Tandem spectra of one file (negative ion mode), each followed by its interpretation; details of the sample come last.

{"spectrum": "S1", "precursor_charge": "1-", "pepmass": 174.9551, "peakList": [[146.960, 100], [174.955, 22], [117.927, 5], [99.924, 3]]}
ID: Likely inorganic or metal-containing ion. Elutes at 7.5 min. Energy setting: 21.5.

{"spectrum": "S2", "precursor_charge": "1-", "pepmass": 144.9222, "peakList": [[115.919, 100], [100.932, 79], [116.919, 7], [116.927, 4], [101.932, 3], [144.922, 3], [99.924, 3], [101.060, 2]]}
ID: Likely inorganic or metal-containing ion. Elutes at 7.5 min. Energy setting: 21.5.

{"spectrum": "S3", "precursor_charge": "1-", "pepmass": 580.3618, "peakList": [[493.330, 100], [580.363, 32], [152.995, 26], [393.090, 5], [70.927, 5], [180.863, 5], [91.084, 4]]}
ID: Probably PS O-22:0, C28H56NO9P, as [M-H]-. Elutes at 7.5 min. Energy setting: 21.5.
Fragment ions: 580.363 C28H55NO9P- (precursor) | 493.330 C25H50O7P- (loss of C3H5NO2) | 152.995 C3H6O5P-

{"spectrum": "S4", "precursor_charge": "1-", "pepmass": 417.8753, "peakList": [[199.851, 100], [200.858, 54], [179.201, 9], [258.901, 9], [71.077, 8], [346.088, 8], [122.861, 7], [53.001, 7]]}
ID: Likely inorganic or metal-containing ion. Elutes at 7.5 min. Energy setting: 21.5.

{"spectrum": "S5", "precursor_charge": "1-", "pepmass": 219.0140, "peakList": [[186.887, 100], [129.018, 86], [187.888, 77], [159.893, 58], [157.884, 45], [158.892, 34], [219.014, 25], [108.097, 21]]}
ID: Likely inorganic or metal-containing ion. Elutes at 7.5 min. Energy setting: 21.5.

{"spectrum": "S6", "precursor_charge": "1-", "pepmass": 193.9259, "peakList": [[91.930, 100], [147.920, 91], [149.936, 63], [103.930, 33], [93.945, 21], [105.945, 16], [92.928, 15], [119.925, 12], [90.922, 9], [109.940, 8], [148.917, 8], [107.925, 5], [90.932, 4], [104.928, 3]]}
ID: Likely inorganic or metal-containing ion. Elutes at 7.6 min. Energy setting: 21.5.

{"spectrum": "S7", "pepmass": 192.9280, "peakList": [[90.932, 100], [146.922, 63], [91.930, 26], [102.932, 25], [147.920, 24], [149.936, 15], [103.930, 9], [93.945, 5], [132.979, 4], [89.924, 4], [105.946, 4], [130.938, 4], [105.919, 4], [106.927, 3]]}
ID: Likely inorganic or metal-containing ion. Elutes at 7.6 min. Energy setting: 21.5.

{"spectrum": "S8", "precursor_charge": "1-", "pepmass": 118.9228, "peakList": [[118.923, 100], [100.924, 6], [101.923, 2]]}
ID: Likely inorganic or metal-containing ion. A better scan would help confirm this. Elutes at 7.6 min. Energy setting: 21.5.

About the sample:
Organism: Solanum lycopersicum
Acquired on: Thermo Q Exactive Plus Orbitrap
Strain: Moneymaker
Method: C30 reversed phase, negative mode
Extract: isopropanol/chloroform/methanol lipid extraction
Material: roots
Treatment: hypoxia (48 h waterlogging)
Project: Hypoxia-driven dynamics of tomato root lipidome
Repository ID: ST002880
